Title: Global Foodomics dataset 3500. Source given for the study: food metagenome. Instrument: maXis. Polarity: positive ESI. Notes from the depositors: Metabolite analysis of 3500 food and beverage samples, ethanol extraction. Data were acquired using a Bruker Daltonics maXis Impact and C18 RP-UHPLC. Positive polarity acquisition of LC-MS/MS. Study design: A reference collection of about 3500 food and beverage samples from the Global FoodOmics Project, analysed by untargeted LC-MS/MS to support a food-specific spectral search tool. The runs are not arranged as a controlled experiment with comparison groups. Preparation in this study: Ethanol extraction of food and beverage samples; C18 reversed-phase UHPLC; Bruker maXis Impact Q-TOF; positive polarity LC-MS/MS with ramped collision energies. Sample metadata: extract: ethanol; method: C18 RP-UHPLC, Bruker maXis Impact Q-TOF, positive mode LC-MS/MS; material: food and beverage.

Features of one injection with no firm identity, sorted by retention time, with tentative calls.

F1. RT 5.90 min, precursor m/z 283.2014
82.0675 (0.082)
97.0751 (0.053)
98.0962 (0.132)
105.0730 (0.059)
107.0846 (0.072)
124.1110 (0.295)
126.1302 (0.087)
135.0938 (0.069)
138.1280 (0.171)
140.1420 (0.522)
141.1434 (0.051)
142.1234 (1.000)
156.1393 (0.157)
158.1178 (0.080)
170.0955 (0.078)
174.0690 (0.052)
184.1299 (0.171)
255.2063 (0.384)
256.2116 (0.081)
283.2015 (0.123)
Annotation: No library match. No formula scored well. Losses from the precursor: CO to 255.2063. Fragments with one fitting formula: 158.1178 C8H16NO2+, 142.1234 C8H16NO+, 138.1280 C9H16N+, 98.0962 C6H12N+.

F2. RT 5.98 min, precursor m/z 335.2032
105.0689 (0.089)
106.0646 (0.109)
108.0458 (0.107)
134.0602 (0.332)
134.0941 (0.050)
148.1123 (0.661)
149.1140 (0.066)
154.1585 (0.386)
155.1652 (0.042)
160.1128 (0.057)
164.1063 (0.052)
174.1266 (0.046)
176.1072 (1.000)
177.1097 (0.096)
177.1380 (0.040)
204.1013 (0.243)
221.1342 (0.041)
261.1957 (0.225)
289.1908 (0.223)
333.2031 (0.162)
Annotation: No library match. No formula scored well.

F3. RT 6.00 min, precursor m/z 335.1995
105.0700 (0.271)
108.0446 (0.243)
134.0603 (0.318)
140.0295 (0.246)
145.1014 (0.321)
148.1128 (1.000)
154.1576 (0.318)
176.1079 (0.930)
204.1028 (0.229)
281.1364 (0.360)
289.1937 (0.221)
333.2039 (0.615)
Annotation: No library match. No formula scored well. Losses from the precursor: CH2O2 to 289.1937. Fragments with one fitting formula: 148.1128 C10H14N+, 145.1014 C11H13+, 108.0446 C6H6NO+, 105.0700 C8H9+.

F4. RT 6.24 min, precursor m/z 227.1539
121.0759 (0.148) <C7H9N2+ loss of C8H10>
123.0552 (0.048)
135.0918 (0.553) <C8H11N2+ loss of C7H8>
136.0990 (1.000) <C8H12N2+•>
137.1011 (0.046)
149.1065 (0.041)
227.1535 (0.459) <precursor>
Annotation: Ion formula probably C15H19N2+. The call may need more than this one scan.
Ranked candidates for C15H18N2 [M+H]+: 22% 2,3,5-trimethyl-6-(2-phenylethyl)pyrazine, Cc1nc(C)c(CCc2ccccc2)nc1C | 78% something else

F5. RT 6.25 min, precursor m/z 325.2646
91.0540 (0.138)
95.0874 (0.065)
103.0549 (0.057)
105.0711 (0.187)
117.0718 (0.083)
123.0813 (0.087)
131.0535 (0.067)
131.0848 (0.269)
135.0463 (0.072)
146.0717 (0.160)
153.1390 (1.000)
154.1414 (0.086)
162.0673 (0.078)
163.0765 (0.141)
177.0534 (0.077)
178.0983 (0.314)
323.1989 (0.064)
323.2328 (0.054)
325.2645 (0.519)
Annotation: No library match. No formula scored well. Fragments with one fitting formula: 153.1390 C9H17N2+, 103.0549 C8H7+, 91.0540 C7H7+.

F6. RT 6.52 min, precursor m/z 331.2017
105.0335 (0.270) <C7H5O+>
149.0600 (1.000) <C9H9O2+ loss of C10H18N2O>
150.0626 (0.098)
172.1114 (0.043) <C12H14N+ loss of C7H13NO3>
190.1230 (0.108) <C12H16NO+ loss of C7H11NO2>
Annotation: Ion formula probably C19H27N2O3+. Another ion of the same compound would help confirm this.

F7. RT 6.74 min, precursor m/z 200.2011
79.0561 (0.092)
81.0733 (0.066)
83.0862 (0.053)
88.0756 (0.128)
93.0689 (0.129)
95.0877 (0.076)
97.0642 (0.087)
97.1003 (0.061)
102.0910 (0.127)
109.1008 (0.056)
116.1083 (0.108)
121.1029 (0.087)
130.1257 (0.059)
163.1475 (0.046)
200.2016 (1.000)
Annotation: Ion formula C12H26NO+; adduct and structure open. This scan alone may not settle the call.

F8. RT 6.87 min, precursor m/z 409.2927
109.1022 (0.043) <C8H13+>
250.2163 (0.043)
311.2621 (0.063)
337.2352 (0.106) <C18H34NaO4+ loss of C4H8O>
409.2933 (1.000) <precursor>
Annotation: Ion formula probably C22H42NaO5+.
Ranked candidates for C22H42O5 [M+Na]+: 33% CCC(CO)OC(=O)CCCCCCCC1OC1CCCCCCCCO | 4% CC(CO)COC(=O)CCCCCCCC1OC1CCCCCCCCO | 63% something else
